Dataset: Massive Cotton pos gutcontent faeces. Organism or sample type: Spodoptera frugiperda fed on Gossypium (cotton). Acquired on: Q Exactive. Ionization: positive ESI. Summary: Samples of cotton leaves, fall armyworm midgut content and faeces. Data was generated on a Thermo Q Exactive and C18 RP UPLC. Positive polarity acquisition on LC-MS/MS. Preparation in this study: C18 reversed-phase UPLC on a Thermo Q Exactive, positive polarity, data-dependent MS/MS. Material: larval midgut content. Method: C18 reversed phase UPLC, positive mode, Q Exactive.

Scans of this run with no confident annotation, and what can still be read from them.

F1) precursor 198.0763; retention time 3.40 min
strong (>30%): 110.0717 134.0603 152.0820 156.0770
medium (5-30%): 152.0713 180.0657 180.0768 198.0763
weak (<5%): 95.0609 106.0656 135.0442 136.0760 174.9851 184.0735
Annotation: Likely formula C9H11NO4 ([M+H]+, ion C9H12NO4+).

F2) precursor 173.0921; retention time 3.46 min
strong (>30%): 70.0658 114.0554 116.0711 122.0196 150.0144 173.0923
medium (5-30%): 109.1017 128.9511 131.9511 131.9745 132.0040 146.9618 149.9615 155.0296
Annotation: Likely formula C7H12N2O3 ([M+H]+, ion C7H13N2O3+). Much of the strong signal is not assigned to this ion.

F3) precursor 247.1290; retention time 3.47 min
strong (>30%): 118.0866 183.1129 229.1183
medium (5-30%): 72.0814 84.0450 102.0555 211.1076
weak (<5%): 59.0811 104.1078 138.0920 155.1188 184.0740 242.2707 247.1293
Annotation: [M+H]+ of C10H18N2O5; a weak lead is H-glu-val-oh, CC(C)C(NC(=O)C(N)CCC(=O)O)C(=O)O or something close to it. Class: Carboxylic acids and derivatives. Estimated probability 0.51.
Candidates for C10H18N2O5 [M+H]+, with the chance of each: H-glu-val-oh, CC(C)C(NC(=O)C(N)CCC(=O)O)C(=O)O 0.51; gamma-glutamylvaline, CC(C)C(NC(=O)CCC(N)C(=O)O)C(=O)O 0.04; none of these 0.45
Peak assignments: 72.0814: C4H10N+ loss of C6H9NO5; 84.0450: C4H6NO+ loss of C6H13NO4; 102.0555: C4H8NO2+ loss of C6H11NO3; 118.0866: C5H12NO2+ loss of C5H7NO3; 183.1129: C9H15N2O2+ loss of CH2O2 + H2O; 211.1076: C10H15N2O3+ loss of 2 H2O; 229.1183: C10H17N2O4+ loss of H2O; 247.1293: precursor

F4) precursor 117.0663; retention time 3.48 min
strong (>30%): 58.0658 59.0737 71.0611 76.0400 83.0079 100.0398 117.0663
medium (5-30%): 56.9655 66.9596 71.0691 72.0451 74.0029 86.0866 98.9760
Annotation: Tentative composition C4H9N2O2+. Estimated probability 0.80.
Peak assignments: 58.0658: C3H8N+ loss of CHNO2; 71.0611: C3H7N2+ loss of CH2O2; 72.0451: C3H6NO+ loss of CH3NO; 76.0400: C2H6NO2+ loss of C2H3N; 100.0398: C4H6NO2+ loss of NH3; 117.0663: precursor

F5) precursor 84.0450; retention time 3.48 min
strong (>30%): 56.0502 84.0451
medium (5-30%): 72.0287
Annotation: Likely formula C4H5NO ([M+H]+, ion C4H6NO+). Estimated probability 0.79.
Peak assignments: 56.0502: C3H6N+ loss of CO; 84.0451: precursor

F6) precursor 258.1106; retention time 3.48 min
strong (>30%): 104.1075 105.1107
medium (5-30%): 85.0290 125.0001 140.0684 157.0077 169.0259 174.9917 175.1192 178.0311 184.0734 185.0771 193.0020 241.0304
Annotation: Ion formula C8H21NO6P+; adduct and structure open. Much of the strong signal is not assigned to this ion.

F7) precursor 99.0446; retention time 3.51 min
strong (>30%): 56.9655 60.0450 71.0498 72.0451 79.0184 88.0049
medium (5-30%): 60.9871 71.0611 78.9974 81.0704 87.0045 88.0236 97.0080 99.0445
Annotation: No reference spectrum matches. No confident formula. Neutral losses: CO to 71.0498. Low-mass fragments fit 71.0498 C4H7O+.

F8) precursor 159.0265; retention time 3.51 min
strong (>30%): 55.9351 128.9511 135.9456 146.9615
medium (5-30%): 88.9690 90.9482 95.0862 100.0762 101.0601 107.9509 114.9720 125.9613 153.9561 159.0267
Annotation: Likely inorganic or metal-containing ion. Estimated probability 0.80.

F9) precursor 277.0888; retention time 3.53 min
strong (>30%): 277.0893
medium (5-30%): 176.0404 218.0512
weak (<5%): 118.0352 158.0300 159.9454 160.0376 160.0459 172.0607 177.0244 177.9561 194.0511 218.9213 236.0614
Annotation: Tentative composition C9H18NaO8+. Another ion of the same compound would help confirm this.

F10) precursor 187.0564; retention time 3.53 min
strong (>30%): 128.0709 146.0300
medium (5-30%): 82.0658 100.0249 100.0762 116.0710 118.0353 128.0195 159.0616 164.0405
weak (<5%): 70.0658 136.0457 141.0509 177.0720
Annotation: Probably not a sample metabolite as such: magnesium adduct ion, MgC5H11N2O4+. Estimated probability 0.79.

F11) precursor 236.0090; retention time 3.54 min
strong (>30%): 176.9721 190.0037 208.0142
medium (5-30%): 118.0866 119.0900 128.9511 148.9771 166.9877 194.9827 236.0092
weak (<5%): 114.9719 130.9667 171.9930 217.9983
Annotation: Likely inorganic or metal-containing ion. Estimated probability 0.80.

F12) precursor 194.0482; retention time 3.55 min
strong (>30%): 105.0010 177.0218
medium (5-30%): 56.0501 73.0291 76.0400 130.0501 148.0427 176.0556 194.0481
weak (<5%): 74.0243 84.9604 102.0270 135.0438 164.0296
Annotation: [M+H]+ of C6H11NO4S; best candidate, uncertain: S-(2-Carboxyethyl)-L-cysteine, NC(CSCCC(=O)O)C(=O)O. Class: Carboxylic acids and derivatives. Estimated probability 0.57.
Candidates for C6H11NO4S [M+H]+, with the chance of each: S-(2-Carboxyethyl)-L-cysteine, NC(CSCCC(=O)O)C(=O)O 0.57; none of these 0.43
Peak assignments: 56.0501: C3H6N+ loss of C3H6O4S; 73.0291: C3H5O2+ loss of C3H7NO2S; 76.0400: C2H6NO2+ loss of C4H6O2S; 105.0010: C3H5O2S+ loss of C3H7NO2; 130.0501: C5H8NO3+ loss of CH4OS; 148.0427: C5H10NO2S+ loss of CH2O2; 177.0218: C6H9O4S+ loss of NH3; 194.0481: precursor

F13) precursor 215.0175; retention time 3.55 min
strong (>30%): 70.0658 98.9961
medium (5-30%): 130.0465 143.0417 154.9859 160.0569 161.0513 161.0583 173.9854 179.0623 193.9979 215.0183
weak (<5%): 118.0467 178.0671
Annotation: [M+K]+ of C4H8N4O4, probably Allantoic acid, NC(=O)NC(NC(N)=O)C(=O)O. Class: Carboxylic acids and derivatives. Another ion of the same compound would help confirm this. Estimated probability 0.84.
Peak assignments: 154.9859: C3H4KN2O3+ loss of CH4N2O; 215.0183: precursor

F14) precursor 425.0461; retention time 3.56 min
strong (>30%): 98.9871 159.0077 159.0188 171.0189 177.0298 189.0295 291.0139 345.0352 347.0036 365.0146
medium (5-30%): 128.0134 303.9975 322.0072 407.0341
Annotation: Likely metal adduct ion. Estimated probability 0.58.

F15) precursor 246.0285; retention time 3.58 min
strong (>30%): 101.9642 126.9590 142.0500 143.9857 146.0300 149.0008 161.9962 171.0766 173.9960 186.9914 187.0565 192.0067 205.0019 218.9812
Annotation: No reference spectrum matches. No confident formula. Low-mass fragments fit 142.0500 C6H8NO3+.
